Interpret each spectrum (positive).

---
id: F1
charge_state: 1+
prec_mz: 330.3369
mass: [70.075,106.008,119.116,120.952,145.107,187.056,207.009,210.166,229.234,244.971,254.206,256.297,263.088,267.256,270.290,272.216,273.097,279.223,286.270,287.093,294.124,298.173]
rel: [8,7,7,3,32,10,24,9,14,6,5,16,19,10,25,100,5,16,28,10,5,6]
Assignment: Tentative composition C20H44NO2+. Much of the strong signal is not assigned to this ion. Elutes at 904 s.

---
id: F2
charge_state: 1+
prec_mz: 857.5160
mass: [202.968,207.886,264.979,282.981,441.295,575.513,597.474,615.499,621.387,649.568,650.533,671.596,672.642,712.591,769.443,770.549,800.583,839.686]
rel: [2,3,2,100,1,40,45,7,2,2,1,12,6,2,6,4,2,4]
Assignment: Tentative composition C43H79NaO13P+. This scan alone may not settle the call. Elutes at 907 s.

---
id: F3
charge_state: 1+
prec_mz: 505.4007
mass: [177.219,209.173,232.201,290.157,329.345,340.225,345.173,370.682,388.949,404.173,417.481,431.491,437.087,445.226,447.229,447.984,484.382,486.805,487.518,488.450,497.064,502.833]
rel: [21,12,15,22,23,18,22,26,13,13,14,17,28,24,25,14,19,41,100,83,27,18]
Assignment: Tentative composition C30H53N2O4+. This scan alone may not settle the call. Much of the strong signal is not assigned to this ion. Elutes at 909 s.

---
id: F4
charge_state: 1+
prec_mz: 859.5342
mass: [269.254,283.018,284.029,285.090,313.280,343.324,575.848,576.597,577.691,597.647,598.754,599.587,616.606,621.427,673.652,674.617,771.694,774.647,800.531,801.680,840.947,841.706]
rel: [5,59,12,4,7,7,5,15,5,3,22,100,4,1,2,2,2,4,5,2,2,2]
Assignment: Tentative composition C45H80O13P+. This scan alone may not settle the call. Much of the strong signal is not assigned to this ion. Elutes at 913 s.

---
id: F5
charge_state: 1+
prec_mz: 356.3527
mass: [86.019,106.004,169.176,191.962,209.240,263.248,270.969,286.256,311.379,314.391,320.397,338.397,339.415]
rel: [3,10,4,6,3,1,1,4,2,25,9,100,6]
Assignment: Composition C22H46NO2+; not identified further. Much of the strong signal is not assigned to this ion. Elutes at 914 s.

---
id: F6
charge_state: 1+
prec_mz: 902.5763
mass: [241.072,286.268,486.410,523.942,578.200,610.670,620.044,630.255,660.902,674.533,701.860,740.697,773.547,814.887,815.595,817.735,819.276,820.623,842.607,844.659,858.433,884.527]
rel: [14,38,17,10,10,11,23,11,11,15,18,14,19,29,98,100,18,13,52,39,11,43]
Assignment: Tentative composition C47H85NO13P+. Elutes at 917 s.

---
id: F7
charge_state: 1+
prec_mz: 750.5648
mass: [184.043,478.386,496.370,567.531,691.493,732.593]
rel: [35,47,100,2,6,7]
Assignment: Tentative composition C40H81NO9P+. This scan alone may not settle the call. Elutes at 920 s.

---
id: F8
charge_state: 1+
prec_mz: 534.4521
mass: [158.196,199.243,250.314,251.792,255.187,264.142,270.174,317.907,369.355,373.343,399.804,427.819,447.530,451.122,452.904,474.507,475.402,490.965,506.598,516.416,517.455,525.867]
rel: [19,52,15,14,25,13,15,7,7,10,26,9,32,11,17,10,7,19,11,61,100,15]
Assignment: Tentative composition C33H60NO4+. Much of the strong signal is not assigned to this ion. Elutes at 922 s.

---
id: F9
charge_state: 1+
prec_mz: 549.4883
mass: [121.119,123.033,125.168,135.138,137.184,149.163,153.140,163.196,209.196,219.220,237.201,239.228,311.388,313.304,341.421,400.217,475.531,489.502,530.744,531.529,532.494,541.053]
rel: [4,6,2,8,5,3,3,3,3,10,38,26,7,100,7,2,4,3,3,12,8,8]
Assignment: Composition C35H65O4+; not identified further. This scan alone may not settle the call. Much of the strong signal is not assigned to this ion. Elutes at 923 s.

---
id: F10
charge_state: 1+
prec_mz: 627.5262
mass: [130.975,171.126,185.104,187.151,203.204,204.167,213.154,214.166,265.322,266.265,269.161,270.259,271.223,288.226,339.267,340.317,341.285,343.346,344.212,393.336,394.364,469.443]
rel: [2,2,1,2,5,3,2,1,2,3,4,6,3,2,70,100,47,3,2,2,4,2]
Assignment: Tentative composition C41H69O4+. What was isolated is the M+2 isotope of that ion. Elutes at 927 s.

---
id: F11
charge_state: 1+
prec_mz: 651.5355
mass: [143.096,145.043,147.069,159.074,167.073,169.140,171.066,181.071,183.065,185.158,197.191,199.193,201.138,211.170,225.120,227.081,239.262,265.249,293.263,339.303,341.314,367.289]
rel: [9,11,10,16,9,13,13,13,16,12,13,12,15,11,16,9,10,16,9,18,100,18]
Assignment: Composition C43H71O4+; not identified further. This scan alone may not settle the call. Much of the strong signal is not assigned to this ion. Elutes at 932 s.

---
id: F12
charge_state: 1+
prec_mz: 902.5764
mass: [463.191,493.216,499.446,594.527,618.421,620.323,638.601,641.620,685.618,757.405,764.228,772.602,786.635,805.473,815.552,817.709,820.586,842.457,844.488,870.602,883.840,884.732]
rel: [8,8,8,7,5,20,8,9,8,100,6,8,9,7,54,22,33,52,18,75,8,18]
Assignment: Composition C47H85NO13P+; not identified further. Another ion of the same compound would help confirm this. Elutes at 937 s.

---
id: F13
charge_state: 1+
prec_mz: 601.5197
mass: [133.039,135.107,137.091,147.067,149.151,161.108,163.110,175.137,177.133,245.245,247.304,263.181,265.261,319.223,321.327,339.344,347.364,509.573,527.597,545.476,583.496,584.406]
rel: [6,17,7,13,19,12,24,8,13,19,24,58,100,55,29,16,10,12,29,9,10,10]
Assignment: Tentative composition C39H69O4+. Much of the strong signal is not assigned to this ion. Elutes at 939 s.

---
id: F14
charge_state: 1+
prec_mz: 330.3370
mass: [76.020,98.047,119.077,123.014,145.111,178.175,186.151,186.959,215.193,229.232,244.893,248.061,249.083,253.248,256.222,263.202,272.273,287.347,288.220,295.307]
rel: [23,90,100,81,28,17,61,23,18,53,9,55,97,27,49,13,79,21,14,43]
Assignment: Tentative composition C20H44NO2+. Much of the strong signal is not assigned to this ion. Elutes at 944 s.

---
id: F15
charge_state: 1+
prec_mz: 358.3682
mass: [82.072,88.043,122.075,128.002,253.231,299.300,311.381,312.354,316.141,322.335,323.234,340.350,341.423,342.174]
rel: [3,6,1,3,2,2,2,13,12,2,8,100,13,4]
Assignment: Tentative composition C22H48NO2+. Elutes at 944 s.

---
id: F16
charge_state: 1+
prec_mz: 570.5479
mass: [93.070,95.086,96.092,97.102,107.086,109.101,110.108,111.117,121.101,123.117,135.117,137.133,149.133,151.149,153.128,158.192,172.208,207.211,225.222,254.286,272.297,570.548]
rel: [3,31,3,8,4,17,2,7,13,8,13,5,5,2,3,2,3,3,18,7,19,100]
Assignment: Low-mass fragments fit 153.128 C10H17O+, 151.149 C11H19+, 149.133 C11H17+, 137.133 C10H17+, 135.117 C10H15+, 123.117 C9H15+, 121.101 C9H13+, 111.117 C8H15+, 109.101 C8H13+, 107.086 C8H11+, 97.102 C7H13+, 95.086 C7H11+, 93.070 C7H9+. Elutes at 944 s.

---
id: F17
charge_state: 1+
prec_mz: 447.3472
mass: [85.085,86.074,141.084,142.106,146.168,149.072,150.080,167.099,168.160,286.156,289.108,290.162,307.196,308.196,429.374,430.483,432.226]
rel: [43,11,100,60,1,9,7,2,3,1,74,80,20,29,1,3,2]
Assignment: Tentative composition C28H47O4+. This scan alone may not settle the call. Much of the strong signal is not assigned to this ion. Elutes at 946 s.

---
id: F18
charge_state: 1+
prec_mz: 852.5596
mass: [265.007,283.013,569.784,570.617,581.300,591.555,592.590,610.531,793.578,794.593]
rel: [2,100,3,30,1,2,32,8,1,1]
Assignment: Tentative composition C43H83NO13P+. This scan alone may not settle the call. Elutes at 947 s.

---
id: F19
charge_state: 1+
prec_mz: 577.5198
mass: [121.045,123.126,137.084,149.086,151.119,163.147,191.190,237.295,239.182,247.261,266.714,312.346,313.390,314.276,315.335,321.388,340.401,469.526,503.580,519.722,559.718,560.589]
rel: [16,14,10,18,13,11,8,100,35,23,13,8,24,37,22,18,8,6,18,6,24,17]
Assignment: Composition C37H69O4+; not identified further. This scan alone may not settle the call. Much of the strong signal is not assigned to this ion. Elutes at 947 s.

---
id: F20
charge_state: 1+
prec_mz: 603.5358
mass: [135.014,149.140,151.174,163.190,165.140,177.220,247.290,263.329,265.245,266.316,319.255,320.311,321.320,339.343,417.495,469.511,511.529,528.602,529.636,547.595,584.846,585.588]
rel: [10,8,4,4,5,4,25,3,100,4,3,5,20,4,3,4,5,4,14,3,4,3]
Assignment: Composition C39H71O4+; not identified further. This scan alone may not settle the call. Much of the strong signal is not assigned to this ion. Elutes at 949 s.

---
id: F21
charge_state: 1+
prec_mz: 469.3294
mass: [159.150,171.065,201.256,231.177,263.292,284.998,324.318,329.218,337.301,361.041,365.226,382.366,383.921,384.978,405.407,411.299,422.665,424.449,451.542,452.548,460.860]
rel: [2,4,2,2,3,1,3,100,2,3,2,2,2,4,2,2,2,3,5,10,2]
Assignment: Tentative composition C28H46NaO4+. Another ion of the same compound would help confirm this. Much of the strong signal is not assigned to this ion. Elutes at 951 s.

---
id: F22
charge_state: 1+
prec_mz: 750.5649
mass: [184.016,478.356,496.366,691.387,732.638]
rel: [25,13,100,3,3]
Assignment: Tentative composition C40H81NO9P+. This scan alone may not settle the call. Much of the strong signal is not assigned to this ion. Elutes at 956 s.

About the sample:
Organism: Homo sapiens
Acquired on: LTQ Orbitrap Velos
Study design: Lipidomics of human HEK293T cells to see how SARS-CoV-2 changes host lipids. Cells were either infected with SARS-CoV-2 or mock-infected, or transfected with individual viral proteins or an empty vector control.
This injection: treatment: viral protein NSP10 plasmid; material: cells; time: 48 h; strain: HEK293T
Data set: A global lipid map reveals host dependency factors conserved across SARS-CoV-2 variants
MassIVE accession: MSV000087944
